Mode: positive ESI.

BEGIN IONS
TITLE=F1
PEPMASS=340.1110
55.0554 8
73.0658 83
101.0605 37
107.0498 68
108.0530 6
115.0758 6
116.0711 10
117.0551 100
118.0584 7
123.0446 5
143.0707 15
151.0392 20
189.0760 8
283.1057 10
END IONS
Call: Low-mass fragments fit 123.0446 C7H7O2+, 117.0551 C5H9O3+, 116.0711 C5H10NO2+, 115.0758 C6H11O2+, 107.0498 C7H7O+, 101.0605 C5H9O2+. Retention 202 s.

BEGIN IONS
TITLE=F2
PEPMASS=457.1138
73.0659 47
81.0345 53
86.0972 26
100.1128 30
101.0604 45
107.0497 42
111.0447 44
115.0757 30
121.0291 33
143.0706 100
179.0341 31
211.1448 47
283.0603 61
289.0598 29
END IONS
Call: Low-mass fragments fit 115.0757 C6H11O2+, 111.0447 C6H7O2+, 107.0497 C7H7O+, 101.0604 C5H9O2+, 100.1128 C6H14N+, 86.0972 C5H12N+, 81.0345 C5H5O+. Ranked ion formulas (unconfirmed): C24H17N4O6+ 0.09. Retention 202 s.

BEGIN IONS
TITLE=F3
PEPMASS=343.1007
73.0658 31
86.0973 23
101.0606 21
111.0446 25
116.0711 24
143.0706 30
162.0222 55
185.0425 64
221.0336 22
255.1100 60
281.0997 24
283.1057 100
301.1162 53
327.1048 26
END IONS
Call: Low-mass fragments fit 116.0711 C5H10NO2+, 111.0446 C6H7O2+, 101.0606 C5H9O2+, 86.0973 C5H12N+. Retention 202 s.

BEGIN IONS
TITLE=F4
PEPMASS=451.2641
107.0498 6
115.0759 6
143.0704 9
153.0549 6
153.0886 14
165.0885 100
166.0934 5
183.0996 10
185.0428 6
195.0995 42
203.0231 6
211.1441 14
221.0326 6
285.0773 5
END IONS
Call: Low-mass fragments fit 153.0549 C8H9O3+, 115.0759 C6H11O2+, 107.0498 C7H7O+. Retention 203 s.

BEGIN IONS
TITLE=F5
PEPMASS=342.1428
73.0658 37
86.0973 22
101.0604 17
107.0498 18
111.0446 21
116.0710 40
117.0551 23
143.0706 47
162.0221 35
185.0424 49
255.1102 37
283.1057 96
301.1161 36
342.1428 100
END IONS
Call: Low-mass fragments fit 117.0551 C5H9O3+, 116.0710 C5H10NO2+, 111.0446 C6H7O2+, 107.0498 C7H7O+, 101.0604 C5H9O2+, 86.0973 C5H12N+. Retention 203 s.

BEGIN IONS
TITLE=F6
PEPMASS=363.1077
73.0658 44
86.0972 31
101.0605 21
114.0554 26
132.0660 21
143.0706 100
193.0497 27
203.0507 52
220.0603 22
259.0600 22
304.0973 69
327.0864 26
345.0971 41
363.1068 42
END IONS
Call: Low-mass fragments fit 132.0660 C5H10NO3+, 114.0554 C5H8NO2+, 101.0605 C5H9O2+, 86.0972 C5H12N+. Retention 203 s.

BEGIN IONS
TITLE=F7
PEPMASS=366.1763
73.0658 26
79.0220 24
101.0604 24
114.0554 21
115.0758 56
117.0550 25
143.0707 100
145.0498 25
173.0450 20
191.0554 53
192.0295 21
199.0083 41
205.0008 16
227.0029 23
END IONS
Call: Low-mass fragments fit 117.0550 C5H9O3+, 115.0758 C6H11O2+, 114.0554 C5H8NO2+, 101.0604 C5H9O2+. Retention 206 s.

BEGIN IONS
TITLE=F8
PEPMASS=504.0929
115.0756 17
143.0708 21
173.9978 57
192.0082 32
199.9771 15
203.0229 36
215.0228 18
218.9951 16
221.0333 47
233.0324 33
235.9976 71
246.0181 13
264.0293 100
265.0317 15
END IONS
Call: Low-mass fragments fit 115.0756 C6H11O2+. Retention 208 s.

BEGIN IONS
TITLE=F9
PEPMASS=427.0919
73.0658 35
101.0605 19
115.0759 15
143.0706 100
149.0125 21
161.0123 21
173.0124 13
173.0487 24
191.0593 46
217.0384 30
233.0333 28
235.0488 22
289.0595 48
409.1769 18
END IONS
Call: Low-mass fragments fit 115.0759 C6H11O2+, 101.0605 C5H9O2+. Retention 208 s.

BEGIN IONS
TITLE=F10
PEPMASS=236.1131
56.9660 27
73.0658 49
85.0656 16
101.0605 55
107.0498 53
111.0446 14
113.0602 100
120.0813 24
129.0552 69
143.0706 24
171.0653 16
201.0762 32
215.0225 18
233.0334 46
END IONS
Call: Tentative composition C9H18NO6+. Retention 208 s.
Assigned peaks: m/z 201.0762 C9H13O5+ (H2O + NH3 lost); m/z 171.0653 C8H11O4+ (CH7NO2 lost); m/z 129.0552 C6H9O3+ (C3H9NO3 lost); m/z 113.0602 C6H9O2+ (C3H9NO4 lost); m/z 111.0446 C6H7O2+ (C3H11NO4 lost); m/z 107.0498 C7H7O+ (C2H11NO5 lost); m/z 101.0605 C5H9O2+ (C4H9NO4 lost); m/z 85.0656 C5H9O+ (C4H9NO5 lost); m/z 73.0658 C4H9O+ (C5H9NO5 lost)

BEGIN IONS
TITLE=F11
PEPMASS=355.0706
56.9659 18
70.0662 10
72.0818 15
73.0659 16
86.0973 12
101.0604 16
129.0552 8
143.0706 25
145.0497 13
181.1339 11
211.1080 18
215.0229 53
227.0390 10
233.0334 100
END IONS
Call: Low-mass fragments fit 129.0552 C6H9O3+, 101.0604 C5H9O2+, 86.0973 C5H12N+. Retention 209 s.

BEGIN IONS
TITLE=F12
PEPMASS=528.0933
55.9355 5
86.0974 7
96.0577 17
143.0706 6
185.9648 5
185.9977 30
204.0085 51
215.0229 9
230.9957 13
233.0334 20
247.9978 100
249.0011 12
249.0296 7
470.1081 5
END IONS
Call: Low-mass fragments fit 86.0974 C5H12N+. Retention 209 s.

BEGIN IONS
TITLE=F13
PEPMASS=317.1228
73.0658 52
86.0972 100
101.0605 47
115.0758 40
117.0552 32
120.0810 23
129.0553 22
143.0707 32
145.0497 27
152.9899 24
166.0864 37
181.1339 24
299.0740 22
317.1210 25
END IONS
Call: Low-mass fragments fit 129.0553 C6H9O3+, 120.0810 C8H10N+, 117.0552 C5H9O3+, 115.0758 C6H11O2+, 101.0605 C5H9O2+, 86.0972 C5H12N+. Retention 210 s.

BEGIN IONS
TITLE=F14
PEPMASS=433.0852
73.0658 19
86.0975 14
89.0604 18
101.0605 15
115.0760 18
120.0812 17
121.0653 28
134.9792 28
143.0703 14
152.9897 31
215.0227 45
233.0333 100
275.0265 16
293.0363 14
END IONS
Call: Low-mass fragments fit 121.0653 C8H9O+, 120.0812 C8H10N+, 115.0760 C6H11O2+, 101.0605 C5H9O2+, 89.0604 C4H9O2+. Retention 211 s.

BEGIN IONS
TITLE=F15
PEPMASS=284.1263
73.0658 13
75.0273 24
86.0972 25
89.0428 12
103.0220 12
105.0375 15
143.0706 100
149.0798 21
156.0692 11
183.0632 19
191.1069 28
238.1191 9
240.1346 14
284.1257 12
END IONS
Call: Low-mass fragments fit 86.0972 C5H12N+. Ranked ion formulas (unconfirmed): C9H22N3O5S+ 0.11. Retention 211 s.

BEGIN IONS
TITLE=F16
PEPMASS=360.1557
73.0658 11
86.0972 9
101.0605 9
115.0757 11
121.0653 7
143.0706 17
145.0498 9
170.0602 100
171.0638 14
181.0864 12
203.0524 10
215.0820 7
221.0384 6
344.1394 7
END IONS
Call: Low-mass fragments fit 121.0653 C8H9O+, 115.0757 C6H11O2+, 101.0605 C5H9O2+, 86.0972 C5H12N+. Ranked ion formulas (unconfirmed): C18H22N3O5+ 0.17. Retention 212 s.

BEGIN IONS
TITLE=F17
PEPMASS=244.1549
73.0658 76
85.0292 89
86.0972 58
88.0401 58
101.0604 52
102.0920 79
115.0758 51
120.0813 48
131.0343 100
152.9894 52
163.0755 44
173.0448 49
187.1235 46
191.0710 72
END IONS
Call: Low-mass fragments fit 115.0758 C6H11O2+, 102.0920 C5H12NO+, 101.0604 C5H9O2+, 88.0401 C3H6NO2+, 86.0972 C5H12N+, 85.0292 C4H5O2+. Retention 212 s.

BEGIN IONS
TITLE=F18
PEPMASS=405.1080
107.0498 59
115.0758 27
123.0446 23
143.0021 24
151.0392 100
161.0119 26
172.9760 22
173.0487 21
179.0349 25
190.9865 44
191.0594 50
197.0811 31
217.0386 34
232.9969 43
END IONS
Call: Low-mass fragments fit 123.0446 C7H7O2+, 115.0758 C6H11O2+, 107.0498 C7H7O+. Retention 215 s.

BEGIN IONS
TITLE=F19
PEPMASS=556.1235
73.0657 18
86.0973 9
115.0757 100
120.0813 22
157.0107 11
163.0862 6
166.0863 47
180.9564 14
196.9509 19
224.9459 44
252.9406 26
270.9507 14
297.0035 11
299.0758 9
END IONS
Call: Low-mass fragments fit 120.0813 C8H10N+, 115.0757 C6H11O2+, 86.0973 C5H12N+, 73.0657 C4H9O+. Retention 216 s.

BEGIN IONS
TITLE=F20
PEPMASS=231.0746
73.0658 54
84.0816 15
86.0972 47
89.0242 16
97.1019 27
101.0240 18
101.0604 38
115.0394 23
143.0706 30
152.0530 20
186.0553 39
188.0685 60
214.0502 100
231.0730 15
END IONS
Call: Composition C10H12N2NaO3+; not identified further. Likely class: Carboxylic acids and derivatives. Another ion of the same compound would help confirm this. Retention 216 s.
Assigned peaks: m/z 231.0730 C10H12N2NaO3+ precursor; m/z 188.0685 C9H11NNaO2+ (HNCO lost); m/z 115.0394 C5H7O3+ (C5H5N2Na lost); m/z 101.0604 C5H9O2+ (C5H3N2NaO lost); m/z 101.0240 C4H5O3+ (C6H7N2Na lost); m/z 89.0242 C3H5O3+ (C7H7N2Na lost); m/z 84.0816 C5H10N+ (C5H2NNaO3 lost); m/z 73.0658 C4H9O+ (C6H3N2NaO2 lost)

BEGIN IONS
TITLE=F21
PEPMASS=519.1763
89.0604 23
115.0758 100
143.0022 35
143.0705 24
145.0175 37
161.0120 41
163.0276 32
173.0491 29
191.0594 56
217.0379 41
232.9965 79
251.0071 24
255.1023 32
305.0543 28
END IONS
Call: Low-mass fragments fit 115.0758 C6H11O2+, 89.0604 C4H9O2+. Retention 217 s.

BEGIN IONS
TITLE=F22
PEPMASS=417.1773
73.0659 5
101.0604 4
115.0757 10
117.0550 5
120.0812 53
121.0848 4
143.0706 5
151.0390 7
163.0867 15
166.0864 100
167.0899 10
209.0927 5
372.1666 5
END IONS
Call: Tentative composition C20H25N4O6+. Retention 217 s.
Assigned peaks: m/z 209.0927 C10H13N2O3+; m/z 166.0864 C9H12NO2+; m/z 163.0867 C9H11N2O+; m/z 151.0390 C8H7O3+; m/z 120.0812 C8H10N+; m/z 117.0550 C5H9O3+; m/z 115.0757 C6H11O2+; m/z 101.0604 C5H9O2+; m/z 73.0659 C4H9O+
Structure candidates for C10H12N2O3 [2M+H]+, most likely first: 0.30 N-carbamoylphenylalanine, NC(=O)NC(Cc1ccccc1)C(=O)O; 0.70 not listed

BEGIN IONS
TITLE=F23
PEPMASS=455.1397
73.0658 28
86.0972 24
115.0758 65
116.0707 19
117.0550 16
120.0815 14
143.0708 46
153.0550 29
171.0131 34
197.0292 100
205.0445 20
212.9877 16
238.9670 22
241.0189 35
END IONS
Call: Low-mass fragments fit 153.0550 C8H9O3+, 120.0815 C8H10N+, 117.0550 C5H9O3+, 116.0707 C5H10NO2+, 115.0758 C6H11O2+, 86.0972 C5H12N+. Ranked ion formulas (unconfirmed): C18H23N4O10+ 0.11. Retention 218 s.

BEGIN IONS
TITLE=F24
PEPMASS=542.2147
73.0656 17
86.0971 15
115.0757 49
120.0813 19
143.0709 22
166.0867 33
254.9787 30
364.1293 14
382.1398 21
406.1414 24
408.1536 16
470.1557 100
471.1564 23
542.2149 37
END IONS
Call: Low-mass fragments fit 120.0813 C8H10N+, 115.0757 C6H11O2+, 86.0971 C5H12N+, 73.0656 C4H9O+. Retention 219 s.

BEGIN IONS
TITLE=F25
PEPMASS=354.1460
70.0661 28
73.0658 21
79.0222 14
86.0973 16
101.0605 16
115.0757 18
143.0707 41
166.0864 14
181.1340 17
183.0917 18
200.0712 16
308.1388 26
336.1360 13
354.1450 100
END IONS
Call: Neutral losses: H2O to 336.1360. Low-mass fragments fit 115.0757 C6H11O2+, 101.0605 C5H9O2+, 86.0973 C5H12N+. Retention 220 s.

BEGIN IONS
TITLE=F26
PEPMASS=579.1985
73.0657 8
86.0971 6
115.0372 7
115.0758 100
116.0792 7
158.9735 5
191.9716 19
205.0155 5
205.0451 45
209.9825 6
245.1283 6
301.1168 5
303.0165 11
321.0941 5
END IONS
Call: Low-mass fragments fit 115.0758 C6H11O2+, 86.0971 C5H12N+, 73.0657 C4H9O+. Retention 221 s.

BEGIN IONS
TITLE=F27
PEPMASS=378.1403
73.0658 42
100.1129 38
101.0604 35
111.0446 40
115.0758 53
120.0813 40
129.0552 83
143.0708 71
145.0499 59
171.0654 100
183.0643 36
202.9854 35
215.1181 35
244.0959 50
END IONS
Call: Low-mass fragments fit 129.0552 C6H9O3+, 120.0813 C8H10N+, 115.0758 C6H11O2+, 111.0446 C6H7O2+, 101.0604 C5H9O2+, 100.1129 C6H14N+. Retention 222 s.

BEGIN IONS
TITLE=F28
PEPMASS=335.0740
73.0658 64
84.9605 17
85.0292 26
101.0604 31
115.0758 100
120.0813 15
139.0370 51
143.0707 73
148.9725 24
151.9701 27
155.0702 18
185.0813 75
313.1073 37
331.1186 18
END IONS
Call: Low-mass fragments fit 120.0813 C8H10N+, 115.0758 C6H11O2+, 101.0604 C5H9O2+, 85.0292 C4H5O2+. Retention 223 s.

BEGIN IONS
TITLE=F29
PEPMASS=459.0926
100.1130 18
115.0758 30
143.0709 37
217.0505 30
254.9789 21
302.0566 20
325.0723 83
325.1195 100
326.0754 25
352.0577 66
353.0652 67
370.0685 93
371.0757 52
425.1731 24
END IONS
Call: Low-mass fragments fit 115.0758 C6H11O2+, 100.1130 C6H14N+. Retention 223 s.

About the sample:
Species: Fusarium fujikuroi
Mass spectrometer: Q Exactive
Medium: high-nitrogen ICI medium (60 mM NH4NO3)
Treatment: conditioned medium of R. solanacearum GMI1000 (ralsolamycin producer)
Material: culture extract
Title: Fusarium
